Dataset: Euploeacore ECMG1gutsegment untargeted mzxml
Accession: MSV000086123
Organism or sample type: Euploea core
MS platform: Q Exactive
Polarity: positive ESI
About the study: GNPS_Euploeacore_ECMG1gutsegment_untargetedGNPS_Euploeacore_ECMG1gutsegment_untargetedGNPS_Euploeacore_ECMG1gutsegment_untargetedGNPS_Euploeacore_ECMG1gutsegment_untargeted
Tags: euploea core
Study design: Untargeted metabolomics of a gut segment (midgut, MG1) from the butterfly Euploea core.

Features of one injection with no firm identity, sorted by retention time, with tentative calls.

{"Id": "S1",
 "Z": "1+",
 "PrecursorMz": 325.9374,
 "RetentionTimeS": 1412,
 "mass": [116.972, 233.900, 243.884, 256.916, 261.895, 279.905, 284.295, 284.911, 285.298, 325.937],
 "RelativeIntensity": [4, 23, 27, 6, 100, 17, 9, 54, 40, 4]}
Reads as inorganic or metal-containing ion.

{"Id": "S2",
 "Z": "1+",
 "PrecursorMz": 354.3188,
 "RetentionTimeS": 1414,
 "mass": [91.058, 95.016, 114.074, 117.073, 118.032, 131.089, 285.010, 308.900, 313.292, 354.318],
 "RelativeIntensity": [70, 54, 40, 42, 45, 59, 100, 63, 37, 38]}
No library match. No confident formula.

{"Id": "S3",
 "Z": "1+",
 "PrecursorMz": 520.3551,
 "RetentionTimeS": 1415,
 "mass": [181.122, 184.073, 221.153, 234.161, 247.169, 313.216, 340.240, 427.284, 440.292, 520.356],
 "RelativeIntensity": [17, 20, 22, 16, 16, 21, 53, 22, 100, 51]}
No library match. Ranked ion formulas (unconfirmed): C30H51NO4P+, score 0.75. If right, neutral C30H50NO4P, [M+H]+. Under C30H51NO4P+: fragment formulas: 440.292 C24H43NO4P+, 184.073 C5H15NO4P+.

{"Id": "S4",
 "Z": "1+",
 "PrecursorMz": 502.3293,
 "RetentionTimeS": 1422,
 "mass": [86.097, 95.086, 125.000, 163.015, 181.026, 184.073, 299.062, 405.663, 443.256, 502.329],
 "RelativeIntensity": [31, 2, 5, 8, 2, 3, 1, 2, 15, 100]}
Tentative composition C26H49NO6P+.
Peak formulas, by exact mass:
  86.097 C5H12N+
  95.086 C7H11+
  125.000 C2H6O4P+
  163.015 C5H8O4P+
  181.026 C5H10O5P+
  184.073 C5H15NO4P+
  443.256 C23H40O6P+ (C3H9N lost)
  502.329 precursor

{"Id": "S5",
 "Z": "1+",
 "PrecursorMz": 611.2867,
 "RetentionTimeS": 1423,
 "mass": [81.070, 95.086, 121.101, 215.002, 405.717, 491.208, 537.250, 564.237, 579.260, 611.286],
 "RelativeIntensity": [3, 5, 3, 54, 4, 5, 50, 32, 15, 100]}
Tentative composition C35H39N4O6+.

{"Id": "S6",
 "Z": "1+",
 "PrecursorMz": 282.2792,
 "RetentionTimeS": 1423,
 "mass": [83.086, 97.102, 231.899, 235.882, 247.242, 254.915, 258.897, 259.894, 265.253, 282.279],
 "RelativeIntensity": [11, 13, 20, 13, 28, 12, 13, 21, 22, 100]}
Tentatively the lipid FA 18:1 amide (C18H35NO, [M+H]+).
Peak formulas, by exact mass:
  83.086 C6H11+ (C12H25NO lost)
  97.102 C7H13+ (C11H23NO lost)
  247.242 C18H31+ (H2O + NH3 lost)
  265.253 C18H33O+ (NH3 lost)
  282.279 precursor

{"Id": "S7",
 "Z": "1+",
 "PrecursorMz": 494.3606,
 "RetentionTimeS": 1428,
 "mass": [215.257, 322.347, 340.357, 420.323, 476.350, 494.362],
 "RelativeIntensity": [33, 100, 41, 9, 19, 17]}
Probably LPE O-20:1, C25H52NO6P, as [M+H]+.
Peak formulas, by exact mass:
  322.347 C22H44N+ (C3H9O6P lost)
  340.357 C22H46NO+ (C3H7O5P lost)
  420.323 C22H47NO4P+ (C3H6O2 lost)
  476.350 C25H51NO5P+ (H2O lost)
  494.362 precursor

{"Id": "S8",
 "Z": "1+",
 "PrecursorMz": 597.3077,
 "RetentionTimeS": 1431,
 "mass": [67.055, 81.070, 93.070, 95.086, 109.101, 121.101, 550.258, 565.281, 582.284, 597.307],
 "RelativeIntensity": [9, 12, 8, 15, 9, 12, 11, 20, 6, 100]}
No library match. Ranked ion formulas (unconfirmed): C34H45O9+, score 0.44. Neutral losses: CH4O to 565.281. Small ions: 121.101 C9H13+, 109.101 C8H13+, 95.086 C7H11+, 93.070 C7H9+, 81.070 C6H9+, 67.055 C5H7+.

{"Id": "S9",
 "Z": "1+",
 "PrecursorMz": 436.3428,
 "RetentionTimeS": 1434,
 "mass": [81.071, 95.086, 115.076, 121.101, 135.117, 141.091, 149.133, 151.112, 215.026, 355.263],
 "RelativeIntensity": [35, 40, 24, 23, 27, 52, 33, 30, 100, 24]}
Tentative composition C26H46NO4+.
Peak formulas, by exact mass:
  81.071 C6H9+
  95.086 C7H11+
  115.076 C6H11O2+
  121.101 C9H13+
  135.117 C10H15+
  141.091 C8H13O2+
  149.133 C11H17+
  151.112 C10H15O+
  355.263 C24H35O2+ (C2H11NO2 lost)

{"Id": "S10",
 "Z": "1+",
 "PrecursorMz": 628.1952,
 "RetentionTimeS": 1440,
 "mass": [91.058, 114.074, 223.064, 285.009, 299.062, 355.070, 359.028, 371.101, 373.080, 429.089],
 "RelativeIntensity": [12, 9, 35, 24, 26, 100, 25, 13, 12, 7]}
Reads as siloxane background ion.

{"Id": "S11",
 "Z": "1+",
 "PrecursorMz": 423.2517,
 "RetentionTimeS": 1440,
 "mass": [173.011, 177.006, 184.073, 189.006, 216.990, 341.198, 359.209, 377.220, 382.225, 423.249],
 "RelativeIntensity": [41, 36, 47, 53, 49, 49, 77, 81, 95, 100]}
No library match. No confident formula.

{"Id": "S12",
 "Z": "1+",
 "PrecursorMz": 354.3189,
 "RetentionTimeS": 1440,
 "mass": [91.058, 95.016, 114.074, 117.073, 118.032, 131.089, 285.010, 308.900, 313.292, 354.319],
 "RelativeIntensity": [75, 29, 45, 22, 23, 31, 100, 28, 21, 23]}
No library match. No confident formula.

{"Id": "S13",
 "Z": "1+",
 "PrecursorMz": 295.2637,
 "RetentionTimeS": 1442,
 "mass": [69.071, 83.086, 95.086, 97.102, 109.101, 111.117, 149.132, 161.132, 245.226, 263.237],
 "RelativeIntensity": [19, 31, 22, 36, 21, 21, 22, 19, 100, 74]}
Tentatively the lipid FA 18:1;O methyl ester (C19H36O3, [M+H-H2O]+).
Peak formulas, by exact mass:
  69.071 C5H9+
  83.086 C6H11+
  95.086 C7H11+
  97.102 C7H13+ (C12H22O2 lost)
  109.101 C8H13+ (C11H22O2 lost)
  111.117 C8H15+ (C11H20O2 lost)
  149.132 C11H17+ (C8H18O2 lost)
  161.132 C12H17+ (C7H18O2 lost)
  245.226 C18H29+ (CH6O2 lost)
  263.237 C18H31O+ (CH4O lost)

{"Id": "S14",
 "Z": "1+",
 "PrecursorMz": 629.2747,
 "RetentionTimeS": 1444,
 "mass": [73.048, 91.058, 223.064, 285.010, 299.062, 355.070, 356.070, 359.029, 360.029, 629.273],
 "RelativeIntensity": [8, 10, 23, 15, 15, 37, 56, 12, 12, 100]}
Reads as siloxane background ion.

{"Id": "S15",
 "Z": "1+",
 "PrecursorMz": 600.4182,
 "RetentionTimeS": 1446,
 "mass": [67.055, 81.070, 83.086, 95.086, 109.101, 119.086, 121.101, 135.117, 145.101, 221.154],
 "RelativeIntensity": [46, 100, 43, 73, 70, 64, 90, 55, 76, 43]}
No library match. Ranked ion formulas (unconfirmed): C36H59NO4P+, score 0.22. Small ions: 145.101 C11H13+, 135.117 C10H15+, 121.101 C9H13+, 119.086 C9H11+, 109.101 C8H13+, 95.086 C7H11+, 83.086 C6H11+, 81.070 C6H9+, 67.055 C5H7+.
